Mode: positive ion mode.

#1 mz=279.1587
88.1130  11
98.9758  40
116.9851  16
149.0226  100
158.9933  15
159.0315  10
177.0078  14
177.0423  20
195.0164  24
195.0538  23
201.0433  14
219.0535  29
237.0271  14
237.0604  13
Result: Likely formula C16H22O4 ([M+H]+, ion C16H23O4+). Much of the strong signal is not assigned to this ion. tR 317 s.

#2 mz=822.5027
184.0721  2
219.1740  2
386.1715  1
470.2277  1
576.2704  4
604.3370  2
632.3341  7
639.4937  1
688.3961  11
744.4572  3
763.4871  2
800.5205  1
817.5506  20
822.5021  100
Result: Neutral losses: C6H6 to 744.4572. Ion formula probably C48H69N3NaO7+. Another ion of the same compound would help confirm this. tR 309 s.

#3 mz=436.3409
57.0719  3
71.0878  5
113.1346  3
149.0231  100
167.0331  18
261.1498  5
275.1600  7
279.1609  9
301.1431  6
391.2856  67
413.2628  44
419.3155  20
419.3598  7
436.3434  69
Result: Neutral losses: NH3 to 419.3155. Likely formula C26H42O4 ([M+NH4]+, ion C26H46NO4+). Likely class: Benzene and substituted derivatives. A better scan would help confirm this. tR 298 s.

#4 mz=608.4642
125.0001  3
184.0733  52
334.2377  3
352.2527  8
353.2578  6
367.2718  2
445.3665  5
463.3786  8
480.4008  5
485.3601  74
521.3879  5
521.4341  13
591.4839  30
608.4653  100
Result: Fragment formulas: 521.4341 C29H62O5P+, 485.3601 C24H54O7P+, 463.3786 C29H51O4+, 445.3665 C29H49O3+, 334.2377 C20H32NO3+, 184.0733 C5H15NO4P+. Likely the lipid PC O-24:0 (C32H66NO7P, [M+H]+). tR 303 s.

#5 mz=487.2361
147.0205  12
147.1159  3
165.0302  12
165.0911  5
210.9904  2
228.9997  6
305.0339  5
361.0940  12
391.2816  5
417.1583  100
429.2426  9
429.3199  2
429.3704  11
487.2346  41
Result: Assigned ions: 417.1583 C19H31O6P2+, 361.0940 C15H23O6P2+, 165.0911 C10H13O2+, 147.0205 C5H8O3P+. Likely formula C24H40O6P2 ([M+H]+, ion C24H41O6P2+). tR 311 s.
Ranked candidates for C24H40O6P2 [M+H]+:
- CC(C)(C)COP1OCC2(CO1)COP(Oc1ccc(C(C)(C)C)cc1C(C)(C)C)OC2 (in silico) (20%)
- not listed (80%)

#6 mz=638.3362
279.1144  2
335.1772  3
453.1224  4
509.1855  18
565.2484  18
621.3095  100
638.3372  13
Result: Neutral losses: NH3 to 621.3095. Assigned ions: 621.3095 C33H51O7P2+, 565.2484 C29H43O7P2+, 509.1855 C25H35O7P2+. Ion formula probably C33H54NO7P2+. tR 294 s.
Ranked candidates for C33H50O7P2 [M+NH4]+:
- CC(C)(C)c1ccc(OP2OCC3(CO2)COP(=O)(Oc2ccc(C(C)(C)C)cc2C(C)(C)C)OC3)c(C(C)(C)C)c1 (39%)
- not listed (61%)

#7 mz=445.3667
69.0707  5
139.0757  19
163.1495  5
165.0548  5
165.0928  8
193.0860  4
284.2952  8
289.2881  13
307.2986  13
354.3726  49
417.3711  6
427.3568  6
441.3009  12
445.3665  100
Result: Neutral losses: H2O to 427.3568, CO to 417.3711. Composition C29H49O3+; not identified further. A better scan would help confirm this. tR 303 s.

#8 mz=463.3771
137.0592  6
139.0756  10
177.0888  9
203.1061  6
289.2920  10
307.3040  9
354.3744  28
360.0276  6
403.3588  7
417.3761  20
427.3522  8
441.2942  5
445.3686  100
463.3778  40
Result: Neutral losses: H2O to 445.3686. Ion formula probably C27H52NaO4+. Another ion of the same compound would help confirm this. tR 303 s.

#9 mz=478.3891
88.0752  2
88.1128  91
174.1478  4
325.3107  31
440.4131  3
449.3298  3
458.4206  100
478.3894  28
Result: Ion formula probably C29H52NO4+. A better scan would help confirm this. tR 298 s.

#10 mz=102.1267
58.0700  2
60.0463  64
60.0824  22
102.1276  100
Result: Ion formula probably C6H16N+. tR 297 s.

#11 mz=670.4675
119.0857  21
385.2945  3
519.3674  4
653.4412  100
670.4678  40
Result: Neutral losses: NH3 to 653.4412. Fragment formulas: 653.4412 C40H61O7+, 119.0857 C9H11+. Likely formula C40H60O7 ([M+NH4]+, ion C40H64NO7+). tR 325 s.
Ranked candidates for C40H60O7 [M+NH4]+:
- CCCCCCCCCCCCCCCCCC(=O)OCC(O)C1OC(c2ccc(C)cc2)OC2COC(c3ccc(C)cc3)OC21 (30%)
- CCCCCCCCCCCCCCCCCC(=O)OCC(O)C1OC(c2ccc(C)c(C)c2)OC2COC(c3ccccc3)OC21 (in silico) (3%)
- CCCCCCCCCCCCCCCC(=O)OCC(O)C1OC(c2ccc(CC)cc2)OC2COC(c3ccc(CC)cc3)OC21 (in silico) (3%)
- not listed (64%)

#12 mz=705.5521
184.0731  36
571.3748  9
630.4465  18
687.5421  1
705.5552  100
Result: Tentatively the lipid SM 33:1;O3 (C38H77N2O7P, [M+H]+). tR 314 s.

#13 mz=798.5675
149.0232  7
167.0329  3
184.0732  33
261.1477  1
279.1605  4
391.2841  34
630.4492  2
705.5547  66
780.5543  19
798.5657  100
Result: Neutral losses: H2O to 780.5543. Fragments: 780.5543 C44H79NO8P+, 391.2841 C24H39O4+, 279.1605 C16H23O4+, 184.0732 C5H15NO4P+, 149.0232 C8H5O3+. Ion formula probably C44H81NO9P+. Likely class: Glycerophospholipids. tR 314 s.

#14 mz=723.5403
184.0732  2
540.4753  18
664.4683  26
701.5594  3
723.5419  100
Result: Neutral losses: C3H9N to 664.4683. Likely formula C39H77N2O6P ([M+Na]+, ion C39H77N2NaO6P+). Likely class: Sphingolipids. tR 316 s.

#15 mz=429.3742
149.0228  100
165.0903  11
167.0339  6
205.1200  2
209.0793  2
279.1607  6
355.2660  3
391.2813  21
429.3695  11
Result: Ion formula probably C29H49O2+. A better scan would help confirm this. Much of the strong signal is not assigned to this ion. tR 311 s.

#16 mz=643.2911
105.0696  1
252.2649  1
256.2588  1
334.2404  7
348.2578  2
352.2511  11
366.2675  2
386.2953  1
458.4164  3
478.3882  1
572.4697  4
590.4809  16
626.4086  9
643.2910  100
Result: Ion formula probably C33H50NaO7P2+. A better scan would help confirm this. tR 299 s.

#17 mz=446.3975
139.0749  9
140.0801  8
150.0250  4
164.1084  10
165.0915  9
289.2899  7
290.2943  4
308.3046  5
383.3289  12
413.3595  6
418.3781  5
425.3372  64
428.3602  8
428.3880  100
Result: Neutral losses: H2O to 428.3880. Ion formula probably C29H52NO2+. A better scan would help confirm this. tR 306 s.

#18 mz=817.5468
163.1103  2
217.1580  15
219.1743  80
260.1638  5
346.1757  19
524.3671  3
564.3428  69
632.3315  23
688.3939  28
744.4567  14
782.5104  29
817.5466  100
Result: Neutral losses: H2O + NH3 to 782.5104. Fragment formulas: 782.5104 C48H68N3O6+, 564.3428 C33H46N3O5+, 219.1743 C15H23O+. Likely formula C48H69N3O7 ([M+NH4]+, ion C48H73N4O7+). Likely class: Benzene and substituted derivatives. tR 318 s.
Ranked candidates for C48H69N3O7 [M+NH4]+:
- CC(C)(C)c1cc(Cn2c(=O)n(Cc3cc(C(C)(C)C)c(O)c(C(C)(C)C)c3)c(=O)n(C(O)c3cc(C(C)(C)C)c(O)c(C(C)(C)C)c3)c2=O)cc(C(C)(C)C)c1O (in silico) (12%)
- CC(C)(C)c1cc(Cn2c(=O)n(Cc3cc(C(C)(C)C)c(O)c(C(C)(C)C)c3)c(=O)n(Cc3cc(C(C)(C)C)c(O)c(C(C)(C)CO)c3)c2=O)cc(C(C)(C)C)c1O (in silico) (4%)
- not listed (84%)

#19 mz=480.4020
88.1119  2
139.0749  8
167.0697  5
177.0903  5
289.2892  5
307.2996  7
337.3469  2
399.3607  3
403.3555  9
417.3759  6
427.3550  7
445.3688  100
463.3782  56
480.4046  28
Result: Main product ions: 463.3782 C29H51O4+, 445.3688 C29H49O3+, 403.3555 C27H47O2+. Likely formula C29H50O4 ([M+NH4]+, ion C29H54NO4+). tR 303 s.
Ranked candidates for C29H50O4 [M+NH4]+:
- Alpha-Tocospiro A, CC(=O)C1(O)C(C)=C(C)C(=O)C12CCC(C)(CCCC(C)CCCC(C)CCCC(C)C)O2 (19%)
- CC1=C(C)C(=O)C2(CCC(C)(O)CCCC(C)CCCC(C)CCCC(C)C)OC2(C)C1=O (12%)
- CC(=O)C12OC(C)(CCCC(C)CCCC(C)CCCC(C)C)CCC1(O)C(=O)C(C)=C2C (7%)
- not listed (62%)

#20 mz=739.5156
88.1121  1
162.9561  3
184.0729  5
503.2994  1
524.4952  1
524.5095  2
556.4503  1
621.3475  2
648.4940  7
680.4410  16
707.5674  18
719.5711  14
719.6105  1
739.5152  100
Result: Neutral losses: C3H9N to 680.4410. Small ions: 88.1121 C5H14N+. tR 321 s.

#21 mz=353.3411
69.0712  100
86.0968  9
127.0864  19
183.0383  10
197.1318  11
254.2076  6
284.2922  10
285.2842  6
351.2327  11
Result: Small ions: 86.0968 C5H12N+, 69.0712 C5H9+. Tentative formulas, best first: C23H45O2+ (score 0.24, explains 28%). tR 313 s.

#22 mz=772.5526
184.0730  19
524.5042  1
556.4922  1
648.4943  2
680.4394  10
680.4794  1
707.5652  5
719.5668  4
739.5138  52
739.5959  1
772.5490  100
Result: Likely the lipid PC 34:3;O (C42H78NO9P, [M+H]+). A better scan would help confirm this. tR 321 s.

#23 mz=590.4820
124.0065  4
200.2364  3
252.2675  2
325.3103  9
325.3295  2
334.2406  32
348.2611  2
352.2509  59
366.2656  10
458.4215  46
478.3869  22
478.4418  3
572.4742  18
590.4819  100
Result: Neutral losses: H2O to 572.4742. [M+H]+ of C33H67NO5S; a weak lead is 3-hydroxy-2-(pentadecanoylamino)octadecane-1-sulfonic acid, CCCCCCCCCCCCCCCC(O)C(CS(=O)(=O)O)NC(=O)CCCCCCCCCCCCCC or something close to it. A better scan would help confirm this. tR 299 s.
Ranked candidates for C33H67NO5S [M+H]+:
- 2-(hexadecanoylamino)-3-hydroxyheptadecane-1-sulfonic acid, CCCCCCCCCCCCCCCC(=O)NC(CS(=O)(=O)O)C(O)CCCCCCCCCCCCCC (15%)
- 3-hydroxy-2-(pentadecanoylamino)octadecane-1-sulfonic acid, CCCCCCCCCCCCCCCC(O)C(CS(=O)(=O)O)NC(=O)CCCCCCCCCCCCCC (4%)
- not listed (81%)

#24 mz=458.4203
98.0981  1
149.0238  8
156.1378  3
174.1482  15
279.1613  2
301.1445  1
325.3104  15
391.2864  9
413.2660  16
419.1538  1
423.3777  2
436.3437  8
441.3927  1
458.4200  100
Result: Assigned ions: 325.3104 C21H41O2+, 174.1482 C9H20NO2+. Ion formula probably C27H56NO4+. tR 308 s.

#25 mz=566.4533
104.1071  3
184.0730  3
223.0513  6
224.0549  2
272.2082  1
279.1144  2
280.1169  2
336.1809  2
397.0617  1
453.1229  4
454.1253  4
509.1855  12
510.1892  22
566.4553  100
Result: Main product ions: 184.0730 C5H15NO4P+, 104.1071 C5H14NO+. Ion formula probably C30H65NO6P+. tR 287 s.

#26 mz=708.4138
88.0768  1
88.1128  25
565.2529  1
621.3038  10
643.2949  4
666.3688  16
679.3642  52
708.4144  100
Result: Neutral losses: C3H6 to 666.3688. Small ions: 88.1128 C5H14N+. tR 299 s.

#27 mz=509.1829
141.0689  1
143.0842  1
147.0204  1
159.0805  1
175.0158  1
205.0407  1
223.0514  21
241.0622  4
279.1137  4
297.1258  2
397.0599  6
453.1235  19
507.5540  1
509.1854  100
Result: Likely metal adduct ion. tR 287 s.

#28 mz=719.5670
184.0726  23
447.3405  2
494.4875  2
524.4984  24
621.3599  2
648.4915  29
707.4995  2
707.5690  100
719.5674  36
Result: Tentative formulas, best first: C39H80N2O7P+ (score 0.12, explains 79%). tR 321 s.

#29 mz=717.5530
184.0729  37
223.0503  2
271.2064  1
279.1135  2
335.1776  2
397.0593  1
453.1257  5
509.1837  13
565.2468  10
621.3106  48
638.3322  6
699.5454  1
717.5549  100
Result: Ion formula probably C39H78N2O7P+. A better scan would help confirm this. tR 304 s.

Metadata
Species: Mus musculus
Preparation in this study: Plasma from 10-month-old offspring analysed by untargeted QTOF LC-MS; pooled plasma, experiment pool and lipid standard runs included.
Run details: time: 10 months; treatment: maternal control diet plus BPA; material: plasma
Data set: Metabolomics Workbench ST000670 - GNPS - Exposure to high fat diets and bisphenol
